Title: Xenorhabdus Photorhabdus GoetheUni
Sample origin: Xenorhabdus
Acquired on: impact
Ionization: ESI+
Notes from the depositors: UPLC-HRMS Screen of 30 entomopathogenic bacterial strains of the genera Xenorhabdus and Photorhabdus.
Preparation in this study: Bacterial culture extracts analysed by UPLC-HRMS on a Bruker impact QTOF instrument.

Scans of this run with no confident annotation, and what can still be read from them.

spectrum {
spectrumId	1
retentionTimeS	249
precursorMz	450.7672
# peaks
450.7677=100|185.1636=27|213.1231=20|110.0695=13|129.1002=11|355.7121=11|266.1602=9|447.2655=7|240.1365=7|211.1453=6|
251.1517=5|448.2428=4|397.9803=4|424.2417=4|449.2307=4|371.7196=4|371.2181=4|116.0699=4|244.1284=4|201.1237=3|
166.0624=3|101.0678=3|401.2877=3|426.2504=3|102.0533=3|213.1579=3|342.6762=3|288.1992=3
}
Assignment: Low-mass fragments fit 116.0699 C5H10NO2+, 102.0533 C4H8NO2+.

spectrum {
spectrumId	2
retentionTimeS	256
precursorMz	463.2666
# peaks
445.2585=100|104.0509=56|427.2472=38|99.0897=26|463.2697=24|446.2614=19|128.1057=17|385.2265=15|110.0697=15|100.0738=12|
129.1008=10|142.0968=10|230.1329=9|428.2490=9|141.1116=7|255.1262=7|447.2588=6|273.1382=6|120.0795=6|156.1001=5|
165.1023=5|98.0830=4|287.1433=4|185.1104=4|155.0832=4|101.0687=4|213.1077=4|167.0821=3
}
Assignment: Neutral losses: 2 H2O to 427.2472. Low-mass fragments fit 99.0897 C5H11N2+.

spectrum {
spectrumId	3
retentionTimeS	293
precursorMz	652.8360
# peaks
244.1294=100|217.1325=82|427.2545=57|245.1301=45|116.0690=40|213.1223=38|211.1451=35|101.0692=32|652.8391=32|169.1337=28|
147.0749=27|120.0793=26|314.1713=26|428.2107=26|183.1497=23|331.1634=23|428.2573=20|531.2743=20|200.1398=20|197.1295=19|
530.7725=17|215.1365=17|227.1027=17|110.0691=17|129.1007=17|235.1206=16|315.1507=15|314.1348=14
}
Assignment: Low-mass fragments fit 169.1337 C9H17N2O+, 116.0690 C5H10NO2+, 101.0692 C4H9N2O+.

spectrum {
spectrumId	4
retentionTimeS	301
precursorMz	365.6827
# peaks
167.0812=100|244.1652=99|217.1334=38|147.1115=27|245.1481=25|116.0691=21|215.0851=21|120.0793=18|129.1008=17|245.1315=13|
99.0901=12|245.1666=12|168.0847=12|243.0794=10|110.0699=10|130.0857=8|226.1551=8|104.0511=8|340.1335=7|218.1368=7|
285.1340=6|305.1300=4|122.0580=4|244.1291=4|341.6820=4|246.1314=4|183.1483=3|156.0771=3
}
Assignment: Low-mass fragments fit 116.0691 C5H10NO2+, 99.0901 C5H11N2+.

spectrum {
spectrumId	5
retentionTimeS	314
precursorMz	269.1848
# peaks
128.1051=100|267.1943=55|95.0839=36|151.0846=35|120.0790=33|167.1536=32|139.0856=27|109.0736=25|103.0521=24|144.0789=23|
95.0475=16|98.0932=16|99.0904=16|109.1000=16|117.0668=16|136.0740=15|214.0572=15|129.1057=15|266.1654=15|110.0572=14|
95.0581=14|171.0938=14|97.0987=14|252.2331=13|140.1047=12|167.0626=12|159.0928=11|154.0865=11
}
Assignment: Low-mass fragments fit 167.1536 C10H19N2+, 154.0865 C8H12NO2+, 99.0904 C5H11N2+, 97.0987 C7H13+.

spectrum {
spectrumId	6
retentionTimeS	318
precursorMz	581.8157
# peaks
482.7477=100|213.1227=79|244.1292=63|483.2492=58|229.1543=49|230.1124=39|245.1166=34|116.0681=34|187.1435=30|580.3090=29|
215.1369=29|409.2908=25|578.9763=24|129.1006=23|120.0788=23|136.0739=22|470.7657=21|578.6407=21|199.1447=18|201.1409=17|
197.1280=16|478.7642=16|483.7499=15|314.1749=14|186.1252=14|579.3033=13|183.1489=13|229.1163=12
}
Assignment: Low-mass fragments fit 116.0681 C5H10NO2+.

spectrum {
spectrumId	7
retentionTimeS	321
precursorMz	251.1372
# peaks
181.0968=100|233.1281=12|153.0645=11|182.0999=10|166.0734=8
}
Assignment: Best ion formula, uncertain: C13H19N2O3+. Estimated probability 0.79.
Peak formulas, by exact mass: 153.0645 = C7H9N2O2+ | 181.0968 = C9H13N2O2+ | 233.1281 = C13H17N2O2+
Chance of each structure for C13H18N2O3 [M+H]+: methyl 3-amino-4-(butanoylamino)-5-methylbenzoate, CCCC(=O)Nc1c(C)cc(C(=O)OC)cc1N (16%) | not listed (84%)

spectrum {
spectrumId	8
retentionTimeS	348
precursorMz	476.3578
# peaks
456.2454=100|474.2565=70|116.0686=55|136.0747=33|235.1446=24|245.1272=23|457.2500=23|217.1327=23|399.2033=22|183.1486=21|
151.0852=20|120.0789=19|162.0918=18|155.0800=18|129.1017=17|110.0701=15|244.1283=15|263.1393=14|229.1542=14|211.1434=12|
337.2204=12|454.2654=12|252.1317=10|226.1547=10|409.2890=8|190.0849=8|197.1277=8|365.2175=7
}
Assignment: Low-mass fragments fit 116.0686 C5H10NO2+.

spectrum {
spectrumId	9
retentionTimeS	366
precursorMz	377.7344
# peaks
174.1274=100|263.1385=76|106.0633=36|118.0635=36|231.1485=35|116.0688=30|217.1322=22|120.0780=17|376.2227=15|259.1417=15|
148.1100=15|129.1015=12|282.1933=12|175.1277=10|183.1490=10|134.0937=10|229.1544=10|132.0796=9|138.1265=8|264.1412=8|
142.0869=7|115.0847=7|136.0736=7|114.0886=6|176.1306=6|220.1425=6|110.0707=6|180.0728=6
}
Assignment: Low-mass fragments fit 116.0688 C5H10NO2+, 115.0847 C5H11N2O+.

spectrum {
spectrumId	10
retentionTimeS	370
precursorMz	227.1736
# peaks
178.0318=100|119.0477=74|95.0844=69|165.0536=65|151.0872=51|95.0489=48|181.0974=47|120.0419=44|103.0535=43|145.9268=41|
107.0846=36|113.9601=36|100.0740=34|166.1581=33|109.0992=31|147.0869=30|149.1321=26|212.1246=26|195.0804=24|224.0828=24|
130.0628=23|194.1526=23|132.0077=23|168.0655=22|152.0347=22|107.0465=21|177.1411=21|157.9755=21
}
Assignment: Low-mass fragments fit 166.1581 C11H20N+, 149.1321 C11H17+.

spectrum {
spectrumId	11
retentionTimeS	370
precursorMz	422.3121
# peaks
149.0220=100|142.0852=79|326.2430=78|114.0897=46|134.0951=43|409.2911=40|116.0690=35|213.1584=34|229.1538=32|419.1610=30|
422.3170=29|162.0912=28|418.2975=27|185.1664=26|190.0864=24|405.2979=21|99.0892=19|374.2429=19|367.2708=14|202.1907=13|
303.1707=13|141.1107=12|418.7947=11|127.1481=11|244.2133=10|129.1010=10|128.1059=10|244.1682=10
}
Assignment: Low-mass fragments fit 127.1481 C9H19+, 116.0690 C5H10NO2+, 99.0892 C5H11N2+.

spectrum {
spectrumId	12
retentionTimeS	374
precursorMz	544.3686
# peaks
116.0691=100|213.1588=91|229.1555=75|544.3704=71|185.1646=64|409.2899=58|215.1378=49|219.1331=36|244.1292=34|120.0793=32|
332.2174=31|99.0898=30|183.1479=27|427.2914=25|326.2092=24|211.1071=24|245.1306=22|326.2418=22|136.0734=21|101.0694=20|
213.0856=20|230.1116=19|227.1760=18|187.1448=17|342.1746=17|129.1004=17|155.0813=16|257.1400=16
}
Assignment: Low-mass fragments fit 116.0691 C5H10NO2+, 101.0694 C4H9N2O+, 99.0898 C5H11N2+.

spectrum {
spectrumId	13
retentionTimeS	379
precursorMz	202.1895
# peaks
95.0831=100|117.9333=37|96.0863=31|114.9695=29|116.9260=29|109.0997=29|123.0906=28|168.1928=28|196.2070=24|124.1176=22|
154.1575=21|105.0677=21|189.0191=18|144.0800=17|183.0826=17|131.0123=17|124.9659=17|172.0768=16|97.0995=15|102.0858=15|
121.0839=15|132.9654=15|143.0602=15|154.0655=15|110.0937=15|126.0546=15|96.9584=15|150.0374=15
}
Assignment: Low-mass fragments fit 154.1575 C10H20N+, 97.0995 C7H13+.

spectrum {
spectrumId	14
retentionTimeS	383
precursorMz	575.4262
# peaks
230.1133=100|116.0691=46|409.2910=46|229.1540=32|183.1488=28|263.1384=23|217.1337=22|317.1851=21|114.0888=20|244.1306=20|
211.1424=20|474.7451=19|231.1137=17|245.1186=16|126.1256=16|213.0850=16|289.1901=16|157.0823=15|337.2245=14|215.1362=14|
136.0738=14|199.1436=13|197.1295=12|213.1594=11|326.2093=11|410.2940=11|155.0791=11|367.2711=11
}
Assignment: Low-mass fragments fit 126.1256 C8H16N+, 116.0691 C5H10NO2+.

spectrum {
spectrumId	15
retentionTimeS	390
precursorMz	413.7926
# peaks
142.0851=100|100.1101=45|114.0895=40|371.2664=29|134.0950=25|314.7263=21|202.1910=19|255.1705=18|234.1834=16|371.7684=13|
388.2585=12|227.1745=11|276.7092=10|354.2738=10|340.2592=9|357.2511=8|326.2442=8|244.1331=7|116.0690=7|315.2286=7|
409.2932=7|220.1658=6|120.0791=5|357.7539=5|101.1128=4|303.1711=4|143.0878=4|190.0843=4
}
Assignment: Low-mass fragments fit 116.0690 C5H10NO2+, 100.1101 C6H14N+.
